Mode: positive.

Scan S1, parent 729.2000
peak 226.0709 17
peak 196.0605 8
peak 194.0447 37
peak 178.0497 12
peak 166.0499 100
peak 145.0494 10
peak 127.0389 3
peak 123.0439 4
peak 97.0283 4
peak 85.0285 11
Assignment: Ion formula probably C30H37N2O19+. Eluted at 2.0 min.
Ranked candidates for C30H36N2O19 [M+H]+: O=C(O)C1=CC(=CCN2c3cc(O)c(OC4OC(CO)C(O)C(O)C4OC4OC(C(=O)O)C(O)C(O)C4O)cc3CC2C(=O)O)CC(C(=O)O)N1 (34%) | something else (66%)

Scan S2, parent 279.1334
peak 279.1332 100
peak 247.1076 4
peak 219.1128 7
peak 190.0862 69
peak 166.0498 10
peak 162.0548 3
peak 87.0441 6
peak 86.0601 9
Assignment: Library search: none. Tentative formulas, best first: C14H19N2O4+ (score 0.87, explains 100%). The first would be C14H18N2O4 as [M+H]+. Mass differences fit C2H4O2 to 219.1128. Fragments with one fitting formula: 87.0441 C4H7O2+, 86.0601 C4H8NO+. Eluted at 2.0 min.

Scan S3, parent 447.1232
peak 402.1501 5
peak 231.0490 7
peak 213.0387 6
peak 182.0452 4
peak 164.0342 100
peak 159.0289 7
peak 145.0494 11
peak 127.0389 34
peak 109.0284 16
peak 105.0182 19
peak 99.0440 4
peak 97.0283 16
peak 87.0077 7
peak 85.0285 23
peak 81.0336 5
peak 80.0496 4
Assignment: Ion formula probably C17H23N2O12+. Eluted at 2.3 min.

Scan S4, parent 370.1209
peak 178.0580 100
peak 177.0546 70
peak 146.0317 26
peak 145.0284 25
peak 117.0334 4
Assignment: Ion formula probably C17H21O9+. What was isolated is the M+1 isotope of that ion. Eluted at 2.3 min.

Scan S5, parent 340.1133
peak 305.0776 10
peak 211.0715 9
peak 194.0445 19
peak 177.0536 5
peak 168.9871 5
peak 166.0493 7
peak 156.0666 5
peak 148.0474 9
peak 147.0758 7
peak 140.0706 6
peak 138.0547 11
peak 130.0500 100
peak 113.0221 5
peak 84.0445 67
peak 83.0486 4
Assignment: Likely formula C14H17N3O7 ([M+H]+, ion C14H18N3O7+). Eluted at 2.3 min.
Ranked candidates for C14H17N3O7 [M+H]+: Vulgaxanthin I, NC(=O)CCC(N=CC=C1C=C(C(=O)O)NC(C(=O)O)C1)C(=O)O (12%) | COc1ccc(CC(=O)NC(CCC(N)=O)C(=O)O)cc1[N+](=O)[O-] (in silico) (4%) | something else (84%)

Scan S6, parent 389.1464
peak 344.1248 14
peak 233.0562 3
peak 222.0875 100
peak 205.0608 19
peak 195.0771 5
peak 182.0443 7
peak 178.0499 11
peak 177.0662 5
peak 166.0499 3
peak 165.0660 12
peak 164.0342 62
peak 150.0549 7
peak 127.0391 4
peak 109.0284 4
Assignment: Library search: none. Tentative formulas, best first: C18H21N4O6+ (score 0.23, explains 100%). Mass differences fit CH3NO to 344.1248. Eluted at 2.3 min.

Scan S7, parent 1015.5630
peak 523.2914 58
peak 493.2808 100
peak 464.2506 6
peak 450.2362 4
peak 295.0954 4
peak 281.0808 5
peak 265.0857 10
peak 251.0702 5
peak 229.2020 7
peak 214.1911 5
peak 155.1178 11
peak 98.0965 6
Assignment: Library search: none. Formula: undetermined. Fragments with one fitting formula: 155.1178 C8H15N2O+, 98.0965 C6H12N+. Eluted at 2.3 min.

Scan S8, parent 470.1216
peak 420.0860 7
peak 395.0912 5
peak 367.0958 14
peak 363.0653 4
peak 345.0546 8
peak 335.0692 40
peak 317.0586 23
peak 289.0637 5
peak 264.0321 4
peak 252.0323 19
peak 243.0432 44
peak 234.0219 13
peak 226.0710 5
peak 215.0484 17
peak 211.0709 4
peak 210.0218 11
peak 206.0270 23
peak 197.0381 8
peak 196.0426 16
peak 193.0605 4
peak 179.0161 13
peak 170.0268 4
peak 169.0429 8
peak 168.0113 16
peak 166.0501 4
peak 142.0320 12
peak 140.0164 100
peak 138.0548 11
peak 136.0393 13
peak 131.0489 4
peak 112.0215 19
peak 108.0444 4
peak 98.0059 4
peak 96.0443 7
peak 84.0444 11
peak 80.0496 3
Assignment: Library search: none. Tentative formulas, best first: C19H24N3O9S+ (score 0.11, explains 100%). Fragments with one fitting formula: 96.0443 C5H6NO+, 84.0444 C4H6NO+. Eluted at 2.3 min.

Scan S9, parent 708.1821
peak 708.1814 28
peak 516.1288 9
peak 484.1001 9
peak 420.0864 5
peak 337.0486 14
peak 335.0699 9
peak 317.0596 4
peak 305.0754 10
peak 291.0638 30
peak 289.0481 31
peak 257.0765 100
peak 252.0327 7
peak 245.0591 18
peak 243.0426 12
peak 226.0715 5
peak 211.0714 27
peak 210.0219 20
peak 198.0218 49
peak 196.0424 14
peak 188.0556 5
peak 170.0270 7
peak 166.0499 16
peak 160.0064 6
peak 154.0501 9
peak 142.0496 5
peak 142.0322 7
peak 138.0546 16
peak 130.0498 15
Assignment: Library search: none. Formula: undetermined. Fragments with one fitting formula: 154.0501 C7H8NO3+, 130.0498 C5H8NO3+. Eluted at 2.3 min.

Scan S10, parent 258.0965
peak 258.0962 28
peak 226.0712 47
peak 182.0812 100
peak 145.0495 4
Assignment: Fragment formulas: 226.0712 C10H12NO5+, 182.0812 C9H12NO3+. Ion formula probably C11H16NO6+. Eluted at 2.4 min.

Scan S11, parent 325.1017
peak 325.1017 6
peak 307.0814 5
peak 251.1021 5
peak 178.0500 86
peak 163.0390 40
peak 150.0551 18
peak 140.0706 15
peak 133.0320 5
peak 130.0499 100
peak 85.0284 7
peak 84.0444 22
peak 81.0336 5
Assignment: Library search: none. Tentative formulas, best first: C14H17N2O7+ (score 0.24, explains 88%). Fragments with one fitting formula: 140.0706 C7H10NO2+, 130.0499 C5H8NO3+, 84.0444 C4H6NO+. Commonly read as 84.0444 (glutamate or glutamine fragment), though other structures fit. Eluted at 2.4 min.

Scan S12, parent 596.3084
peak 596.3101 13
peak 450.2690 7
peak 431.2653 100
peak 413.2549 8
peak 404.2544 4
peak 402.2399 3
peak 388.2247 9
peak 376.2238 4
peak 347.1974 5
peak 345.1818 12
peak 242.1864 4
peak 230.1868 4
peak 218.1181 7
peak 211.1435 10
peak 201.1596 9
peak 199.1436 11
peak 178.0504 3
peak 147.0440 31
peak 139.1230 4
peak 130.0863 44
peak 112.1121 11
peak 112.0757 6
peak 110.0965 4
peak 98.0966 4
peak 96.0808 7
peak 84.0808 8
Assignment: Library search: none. Formula: undetermined. Fragments with one fitting formula: 130.0863 C6H12NO2+, 112.1121 C7H14N+, 84.0808 C5H10N+. Eluted at 2.4 min.

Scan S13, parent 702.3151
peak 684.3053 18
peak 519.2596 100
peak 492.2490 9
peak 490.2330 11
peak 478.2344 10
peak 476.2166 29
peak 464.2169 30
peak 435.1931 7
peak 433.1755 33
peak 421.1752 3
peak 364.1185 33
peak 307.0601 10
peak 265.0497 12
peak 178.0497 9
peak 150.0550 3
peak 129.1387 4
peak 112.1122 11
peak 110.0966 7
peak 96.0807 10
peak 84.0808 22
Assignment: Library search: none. Formula: undetermined. Mass differences fit H2O to 684.3053. Fragments with one fitting formula: 112.1122 C7H14N+, 96.0807 C6H10N+, 84.0808 C5H10N+. Commonly read as 84.0808 (lysine or pipecolate immonium), though other structures fit. Eluted at 2.4 min.

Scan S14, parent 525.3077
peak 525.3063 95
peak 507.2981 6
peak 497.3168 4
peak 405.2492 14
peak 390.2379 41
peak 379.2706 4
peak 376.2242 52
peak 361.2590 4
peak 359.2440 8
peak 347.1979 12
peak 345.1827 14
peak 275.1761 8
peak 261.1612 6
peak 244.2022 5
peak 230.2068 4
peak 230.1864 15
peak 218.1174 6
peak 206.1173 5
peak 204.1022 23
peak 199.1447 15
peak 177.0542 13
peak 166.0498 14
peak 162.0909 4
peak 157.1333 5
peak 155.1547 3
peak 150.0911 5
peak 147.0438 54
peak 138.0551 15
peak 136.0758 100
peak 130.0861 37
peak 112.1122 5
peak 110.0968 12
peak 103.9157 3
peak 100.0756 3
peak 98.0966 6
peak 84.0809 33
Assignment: Main product ions: 390.2379 C21H32N3O4+, 376.2242 C20H30N3O4+, 147.0438 C9H7O2+, 136.0758 C8H10NO+. Likely formula C29H40N4O5 ([M+H]+, ion C29H41N4O5+). Eluted at 2.4 min.

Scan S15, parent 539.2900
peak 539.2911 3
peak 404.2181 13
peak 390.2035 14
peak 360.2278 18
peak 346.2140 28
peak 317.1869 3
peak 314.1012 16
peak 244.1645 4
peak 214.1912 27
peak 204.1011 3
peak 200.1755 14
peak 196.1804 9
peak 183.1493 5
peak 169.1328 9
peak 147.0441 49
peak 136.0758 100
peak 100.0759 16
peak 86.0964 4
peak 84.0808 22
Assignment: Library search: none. Tentative formulas, best first: C26H43N4O6S+ (score 0.16, explains 95%). Fragments with one fitting formula: 136.0758 C8H10NO+, 100.0759 C5H10NO+, 84.0808 C5H10N+. Commonly read as 136.0758 (tyrosine immonium), 84.0808 (lysine or pipecolate immonium), though other structures fit. Eluted at 2.5 min.

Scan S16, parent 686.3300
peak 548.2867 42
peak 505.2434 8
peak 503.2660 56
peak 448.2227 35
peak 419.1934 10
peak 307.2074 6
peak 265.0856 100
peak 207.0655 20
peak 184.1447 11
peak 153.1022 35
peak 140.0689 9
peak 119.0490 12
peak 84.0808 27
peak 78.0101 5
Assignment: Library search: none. Formula: undetermined. Fragments with one fitting formula: 153.1022 C8H13N2O+, 84.0808 C5H10N+. Commonly read as 84.0808 (lysine or pipecolate immonium), though other structures fit. Eluted at 2.7 min.

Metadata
Species: Zea mays, Bacillus subtilis
Mass spectrometer: Q-Exactive
Preparation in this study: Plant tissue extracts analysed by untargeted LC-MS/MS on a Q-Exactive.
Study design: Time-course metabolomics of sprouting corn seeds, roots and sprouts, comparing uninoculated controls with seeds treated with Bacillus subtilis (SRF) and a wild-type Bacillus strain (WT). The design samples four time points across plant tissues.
Time: time point T3
Material: sprout
Dataset: Corn Time Laps II
MassIVE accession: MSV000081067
